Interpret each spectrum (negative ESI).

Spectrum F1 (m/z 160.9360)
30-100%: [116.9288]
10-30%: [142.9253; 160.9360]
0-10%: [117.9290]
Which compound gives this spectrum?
Reads as inorganic or metal-containing ion. Eluted at 13.8 min. Collision energy 40.

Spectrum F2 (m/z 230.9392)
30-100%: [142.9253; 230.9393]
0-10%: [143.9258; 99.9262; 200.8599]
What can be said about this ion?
Reads as inorganic or metal-containing ion. Eluted at 13.8 min. Collision energy 40.

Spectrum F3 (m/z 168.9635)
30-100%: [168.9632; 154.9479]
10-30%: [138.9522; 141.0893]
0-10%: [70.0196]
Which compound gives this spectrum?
Reads as inorganic or metal-containing ion. Eluted at 13.8 min. Collision energy 40.

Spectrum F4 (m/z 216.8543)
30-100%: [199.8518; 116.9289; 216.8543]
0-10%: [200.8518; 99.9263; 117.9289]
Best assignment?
Reads as inorganic or metal-containing ion. Eluted at 13.8 min. Collision energy 40.

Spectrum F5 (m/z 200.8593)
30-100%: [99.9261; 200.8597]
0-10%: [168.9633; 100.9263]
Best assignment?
Reads as inorganic or metal-containing ion. A better scan would help confirm this. Eluted at 13.8 min. Collision energy 40.

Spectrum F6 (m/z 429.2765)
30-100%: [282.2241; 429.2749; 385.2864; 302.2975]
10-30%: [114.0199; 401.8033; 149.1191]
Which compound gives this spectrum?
Best ion formula, uncertain: C25H37N2O4-. Eluted at 13.8 min. Collision energy 40.
Possible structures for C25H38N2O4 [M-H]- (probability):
  0.15 CC(NC(=O)CON=C1C=C2CCC3C(CCC4(C)C(C)CCC34)C2(C)CC1)C(=O)O (in silico)
  0.85 none of these
Annotated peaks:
  429.2749 = C25H37N2O4- precursor
  385.2864 = C24H37N2O2- (loss of CO2)
  282.2241 = C20H28N-
  149.1191 = C7H17O3-
  114.0199 = C4H4NO3-

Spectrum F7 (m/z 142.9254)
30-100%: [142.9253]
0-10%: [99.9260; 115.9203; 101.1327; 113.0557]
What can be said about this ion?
Best ion formula, uncertain: C3BrN2-. Eluted at 13.8 min. Collision energy 40.

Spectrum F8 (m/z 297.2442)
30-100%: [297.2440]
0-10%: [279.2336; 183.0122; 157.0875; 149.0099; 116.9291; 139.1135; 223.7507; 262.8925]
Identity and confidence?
Ion formula C18H33O3-; adduct and structure open. Eluted at 13.8 min. Collision energy 40.

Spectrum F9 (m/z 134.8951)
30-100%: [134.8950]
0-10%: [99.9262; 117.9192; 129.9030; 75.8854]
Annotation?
Reads as inorganic or metal-containing ion. Eluted at 13.8 min. Collision energy 40.

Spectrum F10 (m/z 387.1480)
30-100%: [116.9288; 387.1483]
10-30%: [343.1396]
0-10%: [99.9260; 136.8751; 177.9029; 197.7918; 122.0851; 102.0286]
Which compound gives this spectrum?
Probably not a sample metabolite as such: iron adduct ion, FeC17H31O6-. Eluted at 13.8 min. Collision energy 40.

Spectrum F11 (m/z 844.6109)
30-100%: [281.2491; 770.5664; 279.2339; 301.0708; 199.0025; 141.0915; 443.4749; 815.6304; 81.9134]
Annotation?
Best ion formula, uncertain: C46H87NO10P-. Likely class: Glycerophospholipids. Eluted at 13.8 min. Collision energy 40.
Annotated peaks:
  301.0708 = C9H18O9P-
  281.2491 = C18H33O2-
  279.2339 = C18H31O2-
  199.0025 = C4H8O7P-
  141.0915 = C8H13O2-

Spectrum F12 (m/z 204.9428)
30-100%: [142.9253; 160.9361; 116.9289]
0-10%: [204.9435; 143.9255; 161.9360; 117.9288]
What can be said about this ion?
Reads as inorganic or metal-containing ion. Eluted at 13.8 min. Collision energy 40.

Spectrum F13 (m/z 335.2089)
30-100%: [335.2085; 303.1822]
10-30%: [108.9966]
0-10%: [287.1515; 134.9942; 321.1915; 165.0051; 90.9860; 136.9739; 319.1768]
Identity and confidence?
Precursor loses CH4O to 303.1822. Tentative formulas, best first: C16H31O7- 0.65. If right, neutral C16H32O7, [M-H]-. Under C16H31O7-: peaks explained: 319.1768 C15H27O7-, 303.1822 C15H27O6-, 287.1515 C14H23O6-, 165.0051 C4H5O7-, 136.9739 C2HO7-, 134.9942 C3H3O6-. Eluted at 13.9 min. Collision energy 40.

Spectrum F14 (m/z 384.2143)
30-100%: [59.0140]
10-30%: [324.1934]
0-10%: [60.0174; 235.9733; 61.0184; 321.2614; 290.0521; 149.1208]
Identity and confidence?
Precursor loses C2H4O2 to 324.1934. Tentative formulas, best first: C18H30N3O6- 0.25. Eluted at 13.9 min. Collision energy 40.

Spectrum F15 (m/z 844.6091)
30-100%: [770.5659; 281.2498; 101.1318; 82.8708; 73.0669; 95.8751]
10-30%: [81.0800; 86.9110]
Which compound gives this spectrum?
Best ion formula, uncertain: C46H87NO10P-. Eluted at 13.9 min. Collision energy 40.

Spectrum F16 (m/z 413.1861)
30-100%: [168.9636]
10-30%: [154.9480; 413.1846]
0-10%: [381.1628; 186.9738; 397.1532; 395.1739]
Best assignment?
Tentative formulas, best first: C17H33O9S- 0.48. Eluted at 13.9 min. Collision energy 40.

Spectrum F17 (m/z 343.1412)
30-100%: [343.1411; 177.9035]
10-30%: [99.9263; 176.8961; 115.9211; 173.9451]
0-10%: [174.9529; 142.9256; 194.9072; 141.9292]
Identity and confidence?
Reads as metal adduct ion. Eluted at 13.9 min. Collision energy 40.

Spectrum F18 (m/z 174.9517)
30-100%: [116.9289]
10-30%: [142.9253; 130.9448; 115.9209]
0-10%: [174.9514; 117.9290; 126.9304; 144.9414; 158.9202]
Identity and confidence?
Reads as inorganic or metal-containing ion. Eluted at 13.9 min. Collision energy 40.

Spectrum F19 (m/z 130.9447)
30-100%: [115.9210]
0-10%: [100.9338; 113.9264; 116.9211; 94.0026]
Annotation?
Reads as inorganic or metal-containing ion. Eluted at 13.9 min. Collision energy 40.

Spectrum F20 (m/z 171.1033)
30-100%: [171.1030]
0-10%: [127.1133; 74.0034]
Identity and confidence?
Ion formula C9H15O3-; adduct and structure open. A better scan would help confirm this. Eluted at 13.9 min. Collision energy 40.
Annotated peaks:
  171.1030 = C9H15O3- precursor
  127.1133 = C8H15O- (loss of CO2)

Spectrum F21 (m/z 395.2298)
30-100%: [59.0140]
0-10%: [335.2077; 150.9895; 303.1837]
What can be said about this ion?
Tentative formulas, best first: C18H35O9- 0.86. Under C18H35O9-: assigned ions: 335.2077 C16H31O7-, 150.9895 C3H3O7-, 59.0140 C2H3O2-. Eluted at 13.9 min. Collision energy 40.

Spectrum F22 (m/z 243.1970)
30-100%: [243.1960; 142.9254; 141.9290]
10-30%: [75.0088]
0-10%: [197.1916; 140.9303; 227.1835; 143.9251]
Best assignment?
Ion formula C14H27O3-; adduct and structure open. Eluted at 14.0 min. Collision energy 40.

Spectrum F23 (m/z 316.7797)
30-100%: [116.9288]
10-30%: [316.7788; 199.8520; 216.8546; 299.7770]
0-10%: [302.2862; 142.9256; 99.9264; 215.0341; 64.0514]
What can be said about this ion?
Reads as inorganic or metal-containing ion. Eluted at 14.0 min. Collision energy 40.

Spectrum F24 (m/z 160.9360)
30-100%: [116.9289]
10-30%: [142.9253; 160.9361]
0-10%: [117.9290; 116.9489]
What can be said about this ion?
Reads as inorganic or metal-containing ion. Eluted at 14.0 min. Collision energy 40.

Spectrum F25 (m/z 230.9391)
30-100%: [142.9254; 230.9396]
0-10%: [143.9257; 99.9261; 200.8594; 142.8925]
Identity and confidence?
Reads as inorganic or metal-containing ion. Eluted at 14.0 min. Collision energy 40.

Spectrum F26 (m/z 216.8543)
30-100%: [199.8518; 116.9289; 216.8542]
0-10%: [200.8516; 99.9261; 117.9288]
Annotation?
Reads as inorganic or metal-containing ion. Eluted at 14.0 min. Collision energy 40.

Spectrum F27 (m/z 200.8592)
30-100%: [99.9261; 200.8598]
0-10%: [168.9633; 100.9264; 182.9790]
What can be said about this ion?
Reads as inorganic or metal-containing ion. Eluted at 14.0 min. Collision energy 40.

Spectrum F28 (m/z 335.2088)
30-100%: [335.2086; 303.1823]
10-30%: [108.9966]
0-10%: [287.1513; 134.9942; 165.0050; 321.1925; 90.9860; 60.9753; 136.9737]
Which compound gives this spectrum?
Precursor loses CH4O to 303.1823. Tentative formulas, best first: C16H31O7- 0.82. If right, neutral C16H32O7, [M-H]-. Under C16H31O7-: assigned ions: 321.1925 C15H29O7-, 303.1823 C15H27O6-, 287.1513 C14H23O6-, 165.0050 C4H5O7-, 136.9737 C2HO7-, 134.9942 C3H3O6-. Eluted at 14.0 min. Collision energy 40.

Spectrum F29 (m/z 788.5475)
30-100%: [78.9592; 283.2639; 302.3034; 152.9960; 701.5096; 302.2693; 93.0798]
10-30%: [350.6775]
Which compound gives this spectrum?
Best ion formula, uncertain: C42H79NO10P-. Eluted at 14.0 min. Collision energy 40.

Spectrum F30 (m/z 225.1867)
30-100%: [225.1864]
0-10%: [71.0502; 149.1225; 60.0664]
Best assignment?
Ion formula C14H25O2-; adduct and structure open. Eluted at 14.0 min. Collision energy 40.

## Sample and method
Organism or sample type: Mus musculus
MS platform: Thermo Q Exactive HF hybrid Orbitrap
Preparation in this study: Cortex ground in liquid nitrogen, extracted with 80% methanol, diluted to 53% methanol, centrifuged. Reversed-phase UHPLC (Hypersil GOLD aQ) on Q Exactive HF, positive and negative modes; Compound Discoverer 3.1.
This injection: genotype: FMR1 knockout; material: anterior cingulate cortex; treatment: KO; sample source: Anterior Cingulate Cortex; chromatography: Reversed phase; Thermo Hypersil GOLD aQ (100 x 2.1mm,1.9um)
Study: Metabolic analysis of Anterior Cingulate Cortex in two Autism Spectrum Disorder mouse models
